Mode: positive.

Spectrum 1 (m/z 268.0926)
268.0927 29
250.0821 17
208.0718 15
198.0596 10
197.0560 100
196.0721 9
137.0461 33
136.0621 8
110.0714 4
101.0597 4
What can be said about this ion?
Best ion formula, uncertain: C11H14N3O5+. Estimated probability 0.72. Retention 0.3 min.
Annotated peaks: 268.0927 = precursor; 250.0821 = C11H12N3O4+ (H2O lost); 208.0718 = C9H10N3O3+ (C2H4O2 lost); 197.0560 = C8H9N2O4+ (C3H5NO lost); 196.0721 = C8H10N3O3+ (C3H4O2 lost); 101.0597 = C5H9O2+

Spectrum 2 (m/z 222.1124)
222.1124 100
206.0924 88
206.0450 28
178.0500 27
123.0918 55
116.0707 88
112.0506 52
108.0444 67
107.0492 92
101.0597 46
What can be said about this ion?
Ion C12H16NO3+, likely [M+H]+ of C12H15NO3; structure open. Estimated probability 0.89. Retention 0.4 min.
Annotated peaks: 222.1124 = precursor; 178.0500 = C9H8NO3+ (C3H8 lost); 116.0707 = C5H10NO2+; 108.0444 = C6H6NO+; 107.0492 = C7H7O+; 101.0597 = C5H9O2+

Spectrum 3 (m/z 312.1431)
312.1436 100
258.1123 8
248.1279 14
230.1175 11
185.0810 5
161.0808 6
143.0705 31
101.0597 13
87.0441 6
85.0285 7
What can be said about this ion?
Ion C15H22NO6+, likely [M+H]+ of C15H21NO6; structure open. A better scan would help confirm this. Estimated probability 0.78. Retention 0.4 min.
Annotated peaks: 312.1436 = precursor; 258.1123 = C15H16NO3+ (3 H2O lost); 248.1279 = C14H18NO3+ (CH2O2 + H2O lost); 230.1175 = C14H16NO2+ (CH6O4 lost); 185.0810 = C9H13O4+; 161.0808 = C7H13O4+; 143.0705 = C7H11O3+; 101.0597 = C5H9O2+; 87.0441 = C4H7O2+; 85.0285 = C4H5O2+

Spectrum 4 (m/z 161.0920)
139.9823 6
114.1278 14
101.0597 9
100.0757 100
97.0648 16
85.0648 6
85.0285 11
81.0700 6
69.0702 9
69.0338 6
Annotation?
Ion C6H13N2O3+, likely [M+H]+ of C6H12N2O3; structure open. Estimated probability 0.84. Retention 0.5 min.
Annotated peaks: 101.0597 = C5H9O2+ (CH4N2O lost); 100.0757 = C5H10NO+ (CH3NO2 lost); 85.0648 = C5H9O+ (CH4N2O2 lost); 85.0285 = C4H5O2+ (C2H8N2O lost); 69.0702 = C5H9+ (CH4N2O3 lost); 69.0338 = C4H5O+ (C2H8N2O2 lost)

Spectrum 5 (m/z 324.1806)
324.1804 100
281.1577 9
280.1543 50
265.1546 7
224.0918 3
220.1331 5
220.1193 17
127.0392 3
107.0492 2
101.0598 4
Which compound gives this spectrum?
Best ion formula, uncertain: C17H26NO5+. Estimated probability 0.68. Retention 0.5 min.
Annotated peaks: 324.1804 = precursor; 280.1543 = C15H22NO4+ (C2H4O lost); 224.0918 = C11H14NO4+; 220.1331 = C13H18NO2+; 127.0392 = C6H7O3+; 107.0492 = C7H7O+; 101.0598 = C5H9O2+

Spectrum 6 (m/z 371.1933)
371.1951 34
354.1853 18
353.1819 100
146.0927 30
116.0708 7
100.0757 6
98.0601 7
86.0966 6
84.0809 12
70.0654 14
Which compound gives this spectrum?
Ranked ion formulas (unconfirmed): C16H27N4O6+, score 0.74. The first would be C16H26N4O6 as [M+H]+. Assuming C16H27N4O6+: fragment formulas: 353.1819 C16H25N4O5+, 146.0927 C5H12N3O2+, 116.0708 C5H10NO2+, 100.0757 C5H10NO+, 98.0601 C5H8NO+, 86.0966 C5H12N+, 84.0809 C5H10N+, 70.0654 C4H8N+. Retention 0.6 min.

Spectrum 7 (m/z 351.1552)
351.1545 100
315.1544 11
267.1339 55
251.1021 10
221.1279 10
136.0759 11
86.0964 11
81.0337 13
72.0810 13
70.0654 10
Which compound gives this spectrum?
Ranked ion formulas (unconfirmed): C17H23N2O6+, score 0.71. The first would be C17H22N2O6 as [M+H]+. Assuming C17H23N2O6+: peaks explained: 267.1339 C13H19N2O4+, 251.1021 C12H15N2O4+, 221.1279 C12H17N2O2+, 136.0759 C8H10NO+, 86.0964 C5H12N+, 81.0337 C5H5O+, 72.0810 C4H10N+, 70.0654 C4H8N+. Retention 0.6 min.

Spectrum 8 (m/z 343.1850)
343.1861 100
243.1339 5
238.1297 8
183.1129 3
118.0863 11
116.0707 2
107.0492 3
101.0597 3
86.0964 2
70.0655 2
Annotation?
Best ion formula, uncertain: C16H27N2O6+. A better scan would help confirm this. Estimated probability 0.64. Retention 0.7 min.
Annotated peaks: 343.1861 = precursor; 243.1339 = C11H19N2O4+; 183.1129 = C9H15N2O2+; 118.0863 = C5H12NO2+; 116.0707 = C5H10NO2+; 107.0492 = C7H7O+; 101.0597 = C5H9O2+; 86.0964 = C5H12N+; 70.0655 = C4H8N+

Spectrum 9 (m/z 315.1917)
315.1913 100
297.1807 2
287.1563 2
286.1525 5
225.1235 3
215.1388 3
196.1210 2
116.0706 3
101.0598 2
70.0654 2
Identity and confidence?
Best ion formula, uncertain: C15H27N2O5+. A better scan would help confirm this. Estimated probability 0.70. Retention 0.7 min.
Annotated peaks: 315.1913 = precursor; 297.1807 = C15H25N2O4+ (H2O lost); 286.1525 = C13H22N2O5+•; 225.1235 = C11H17N2O3+ (C4H10O2 lost); 215.1388 = C10H19N2O3+; 196.1210 = C10H16N2O2+•; 116.0706 = C5H10NO2+; 101.0598 = C5H9O2+; 70.0654 = C4H8N+
Chance of each structure for C15H26N2O5 [M+H]+: 0.10 CC(C)C(NC(=O)OC(C)(C)C)C(=O)N1CCCC1C(=O)O; 0.04 CCC(O)C(=O)NC(C(=O)N1CCCC1C(=O)O)C(C)CC; 0.03 CCC(C)C(NC(=O)CC(C)O)C(=O)N1CCCC1C(=O)O; 0.83 something else

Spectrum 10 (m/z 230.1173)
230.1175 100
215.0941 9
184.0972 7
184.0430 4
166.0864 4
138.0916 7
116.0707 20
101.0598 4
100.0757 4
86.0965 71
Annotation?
Ion C14H16NO2+, likely [M+H]+ of C14H15NO2; structure open. Retention 0.7 min.

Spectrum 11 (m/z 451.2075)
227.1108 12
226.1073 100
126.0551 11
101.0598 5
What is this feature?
Ion C22H31N2O8+, likely [2M+H]+ of C11H15NO4; structure open. Another ion of the same compound would help confirm this. Estimated probability 0.74. Retention 0.7 min.
Annotated peaks: 226.1073 = C11H16NO4+; 126.0551 = C6H8NO2+; 101.0598 = C5H9O2+

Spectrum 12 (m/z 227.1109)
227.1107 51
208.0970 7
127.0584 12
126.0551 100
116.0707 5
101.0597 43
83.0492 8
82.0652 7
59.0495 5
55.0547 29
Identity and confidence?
Ion C11H16NO4+, likely [M+H]+ of C11H15NO4; structure open. The selected precursor is its M+1 isotope peak. Estimated probability 0.89. Retention 0.8 min.

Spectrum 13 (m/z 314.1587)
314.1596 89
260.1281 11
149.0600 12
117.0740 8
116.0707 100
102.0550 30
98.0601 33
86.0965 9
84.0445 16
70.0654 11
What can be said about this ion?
Precursor loses 3 H2O to 260.1281. Ranked ion formulas (unconfirmed): C15H24NO6+, score 0.65. The first would be C15H23NO6 as [M+H]+. Assuming C15H24NO6+: fragments: 260.1281 C15H18NO3+, 149.0600 C9H9O2+, 116.0707 C5H10NO2+, 102.0550 C4H8NO2+, 98.0601 C5H8NO+, 86.0965 C5H12N+, 84.0445 C4H6NO+, 70.0654 C4H8N+. Retention 0.9 min.

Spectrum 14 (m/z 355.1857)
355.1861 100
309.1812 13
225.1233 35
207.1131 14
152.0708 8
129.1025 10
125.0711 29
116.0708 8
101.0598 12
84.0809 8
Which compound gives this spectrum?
Best ion formula, uncertain: C17H27N2O6+. Estimated probability 0.83. Retention 0.9 min.
Annotated peaks: 355.1861 = precursor; 309.1812 = C16H25N2O4+ (CH2O2 lost); 225.1233 = C11H17N2O3+; 207.1131 = C11H15N2O2+; 152.0708 = C8H10NO2+; 129.1025 = C6H13N2O+; 125.0711 = C6H9N2O+; 116.0708 = C5H10NO2+; 101.0598 = C5H9O2+; 84.0809 = C5H10N+
Chance of each structure for C17H26N2O6 [M+H]+: 0.07 CC(C)(CO)C(O)C(=O)NCCC(=O)NCCc1ccc(O)c(O)c1; 0.03 CC(C)CC1C(=O)N2CCCC2C2(O)OC(C(=O)O)(C(C)C)C(=O)N12; 0.90 something else

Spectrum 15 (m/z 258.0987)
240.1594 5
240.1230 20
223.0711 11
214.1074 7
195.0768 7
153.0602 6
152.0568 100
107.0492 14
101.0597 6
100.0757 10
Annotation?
Ion C12H12N5O2+, likely [M+H]+ of C12H11N5O2; structure open. Estimated probability 0.70. Retention 0.9 min.
Annotated peaks: 152.0568 = C5H6N5O+; 107.0492 = C7H7O+

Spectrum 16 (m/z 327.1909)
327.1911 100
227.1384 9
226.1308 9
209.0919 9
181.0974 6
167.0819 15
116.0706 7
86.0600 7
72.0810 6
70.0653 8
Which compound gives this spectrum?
Ion C16H27N2O5+, likely [M+H]+ of C16H26N2O5; structure open. A better scan would help confirm this. Estimated probability 0.75. Retention 0.9 min.
Annotated peaks: 327.1911 = precursor; 227.1384 = C11H19N2O3+; 226.1308 = C11H18N2O3+•; 209.0919 = C10H13N2O3+; 181.0974 = C9H13N2O2+; 167.0819 = C8H11N2O2+; 116.0706 = C5H10NO2+; 86.0600 = C4H8NO+; 72.0810 = C4H10N+; 70.0653 = C4H8N+
Chance of each structure for C16H26N2O5 [M+H]+: 0.31 CC(C)(C)OC(=O)N1CCCC(C(=O)N2CCCC2C(=O)O)C1; 0.69 something else

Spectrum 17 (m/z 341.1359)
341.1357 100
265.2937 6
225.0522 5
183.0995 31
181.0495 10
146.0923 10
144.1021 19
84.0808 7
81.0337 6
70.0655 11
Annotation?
By mass alone: 146.0923 C5H12N3O2+, 144.1021 C7H14NO2+, 84.0808 C5H10N+, 81.0337 C5H5O+, 70.0655 C4H8N+. Ranked ion formulas (unconfirmed): C16H17N6O3+, score 0.28. Retention 0.9 min.

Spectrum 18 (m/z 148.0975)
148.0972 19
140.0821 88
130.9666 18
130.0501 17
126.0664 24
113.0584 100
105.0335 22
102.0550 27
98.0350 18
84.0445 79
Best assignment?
Precursor loses C2H6O to 102.0550. By mass alone: 102.0550 C4H8NO2+. Retention 1.0 min.

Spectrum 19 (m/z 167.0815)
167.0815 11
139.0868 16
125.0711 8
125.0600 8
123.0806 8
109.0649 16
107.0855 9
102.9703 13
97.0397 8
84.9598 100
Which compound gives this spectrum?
Best ion formula, uncertain: C8H11N2O2+. The call may need more than this one scan. Some main peaks are unassigned, so the spectrum may be mixed. Retention 1.0 min.

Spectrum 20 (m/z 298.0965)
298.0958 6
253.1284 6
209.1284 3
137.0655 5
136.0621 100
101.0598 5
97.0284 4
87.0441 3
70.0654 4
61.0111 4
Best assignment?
Likely 5'-methylthioadenosine, CSCC1OC(n2cnc3c(N)ncnc32)C(O)C1O (C11H15N5O3S, [M+H]+). Estimated probability 0.79. Retention 1.1 min.
Annotated peaks: 298.0958 = precursor; 136.0621 = C5H6N5+ protonated adenine; 101.0598 = C5H9O2+; 97.0284 = C5H5O2+; 70.0654 = C4H8N+; 61.0111 = C2H5S+
Chance of each structure for C11H15N5O3S [M+H]+: 0.79 5'-methylthioadenosine, CSCC1OC(n2cnc3c(N)ncnc32)C(O)C1O; 0.04 CSCC1OCC(O)(n2cnc3c(N)ncnc32)C1O; 0.17 something else

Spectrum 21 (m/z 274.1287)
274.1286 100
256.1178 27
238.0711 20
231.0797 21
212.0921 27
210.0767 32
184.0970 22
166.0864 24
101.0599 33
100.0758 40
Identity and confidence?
Best ion formula, uncertain: C12H20NO6+. Estimated probability 0.81. Retention 1.1 min.
Annotated peaks: 274.1286 = precursor; 256.1178 = C12H18NO5+ (H2O lost); 212.0921 = C10H14NO4+ (C2H6O2 lost); 210.0767 = C10H12NO4+ (C2H8O2 lost); 184.0970 = C9H14NO3+ (C3H6O3 lost); 166.0864 = C9H12NO2+; 101.0599 = C5H9O2+; 100.0758 = C5H10NO+
Chance of each structure for C12H19NO6 [M+H]+: 0.14 Mycosporine-GABA, COC1=C(NCCCC(=O)O)CC(O)(CO)CC1=O; 0.08 CCOC(=O)c1cc(C(O)C(O)C(O)CO)[nH]c1C; 0.78 something else

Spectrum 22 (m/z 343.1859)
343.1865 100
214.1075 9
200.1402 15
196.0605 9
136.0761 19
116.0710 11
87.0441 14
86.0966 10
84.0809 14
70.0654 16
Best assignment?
Best ion formula, uncertain: C16H27N2O6+. Another ion of the same compound would help confirm this. Estimated probability 0.77. Retention 1.3 min.
Annotated peaks: 343.1865 = precursor; 214.1075 = C10H16NO4+; 196.0605 = C9H10NO4+; 136.0761 = C8H10NO+; 116.0710 = C5H10NO2+; 87.0441 = C4H7O2+; 86.0966 = C5H12N+; 84.0809 = C5H10N+; 70.0654 = C4H8N+

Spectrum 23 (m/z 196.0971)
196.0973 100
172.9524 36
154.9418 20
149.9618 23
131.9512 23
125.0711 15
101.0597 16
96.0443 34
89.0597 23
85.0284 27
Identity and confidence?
By mass alone: 125.0711 C6H9N2O+, 101.0597 C5H9O2+, 96.0443 C5H6NO+, 89.0597 C4H9O2+, 85.0284 C4H5O2+. Retention 1.3 min.

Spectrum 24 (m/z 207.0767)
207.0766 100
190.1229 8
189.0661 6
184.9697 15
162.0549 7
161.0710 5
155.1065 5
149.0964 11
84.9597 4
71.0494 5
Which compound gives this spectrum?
Best ion formula, uncertain: C10H11N2O3+. A better scan would help confirm this. Retention 1.3 min.

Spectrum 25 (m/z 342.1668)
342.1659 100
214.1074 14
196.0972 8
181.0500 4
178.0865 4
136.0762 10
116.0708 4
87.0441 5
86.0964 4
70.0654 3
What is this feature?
By mass alone: 136.0762 C8H10NO+, 116.0708 C5H10NO2+, 87.0441 C4H7O2+, 86.0964 C5H12N+, 70.0654 C4H8N+. Ranked ion formulas (unconfirmed): C13H29NO7P+, score 0.10. Retention 1.3 min.

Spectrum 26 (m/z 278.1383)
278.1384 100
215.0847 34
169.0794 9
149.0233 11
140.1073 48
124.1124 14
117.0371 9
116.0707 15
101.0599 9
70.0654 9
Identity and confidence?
Ion C15H20NO4+, likely [M+H]+ of C15H19NO4; structure open. Estimated probability 0.71. Retention 1.4 min.
Annotated peaks: 278.1384 = precursor; 149.0233 = C8H5O3+; 140.1073 = C8H14NO+; 124.1124 = C8H14N+; 116.0707 = C5H10NO2+; 101.0599 = C5H9O2+; 70.0654 = C4H8N+

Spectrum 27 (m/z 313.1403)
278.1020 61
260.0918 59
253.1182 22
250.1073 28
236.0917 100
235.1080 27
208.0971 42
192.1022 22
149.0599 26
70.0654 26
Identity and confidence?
Ion C14H21N2O6+, likely [M+H]+ of C14H20N2O6; structure open. Estimated probability 0.81. Retention 1.4 min.
Annotated peaks: 278.1020 = C14H16NO5+ (H2O + NH3 lost); 260.0918 = C14H14NO4+ (2 H2O + NH3 lost); 253.1182 = C12H17N2O4+ (C2H4O2 lost); 250.1073 = C13H16NO4+ (CH5NO2 lost); 236.0917 = C12H14NO4+ (C2H7NO2 lost); 235.1080 = C12H15N2O3+ (C2H6O3 lost); 208.0971 = C11H14NO3+; 192.1022 = C11H14NO2+; 149.0599 = C9H9O2+; 70.0654 = C4H8N+

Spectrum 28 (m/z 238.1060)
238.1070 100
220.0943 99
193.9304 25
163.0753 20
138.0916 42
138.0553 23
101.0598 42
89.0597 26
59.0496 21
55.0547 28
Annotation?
Precursor loses C2H5NO2 to 163.0753. By mass alone: 138.0916 C8H12NO+, 138.0553 C7H8NO2+, 101.0598 C5H9O2+, 89.0597 C4H9O2+, 59.0496 C3H7O+, 55.0547 C4H7+. Retention 1.4 min.

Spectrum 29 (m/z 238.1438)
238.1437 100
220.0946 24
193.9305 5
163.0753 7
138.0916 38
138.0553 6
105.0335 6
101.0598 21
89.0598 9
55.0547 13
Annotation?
Best ion formula, uncertain: C13H20NO3+. A better scan would help confirm this. Estimated probability 0.89. Retention 1.5 min.
Annotated peaks: 238.1437 = precursor; 163.0753 = C10H11O2+ (C3H9NO lost); 138.0916 = C8H12NO+; 138.0553 = C7H8NO2+; 105.0335 = C7H5O+; 101.0598 = C5H9O2+; 55.0547 = C4H7+
Chance of each structure for C13H19NO3 [M+H]+: 0.11 CC=C(C)C(=O)OCC1=CCN2CCC(O)C12; 0.04 C=CN1CCC(CCOC(=O)C(C)=CC)C1=O; 0.03 7-Angelylretronecine, CC=C(C)C(=O)OC1CCN2CC=C(CO)C12; 0.82 something else

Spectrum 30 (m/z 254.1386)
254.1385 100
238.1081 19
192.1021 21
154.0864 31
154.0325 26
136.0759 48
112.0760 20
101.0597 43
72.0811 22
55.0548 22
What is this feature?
Best ion formula, uncertain: C13H20NO4+. Estimated probability 0.90. Retention 1.5 min.
Annotated peaks: 254.1385 = precursor; 238.1081 = C12H16NO4+ (CH4 lost); 192.1021 = C11H14NO2+ (C2H6O2 lost); 154.0864 = C8H12NO2+; 136.0759 = C8H10NO+; 112.0760 = C6H10NO+; 101.0597 = C5H9O2+; 72.0811 = C4H10N+; 55.0548 = C4H7+
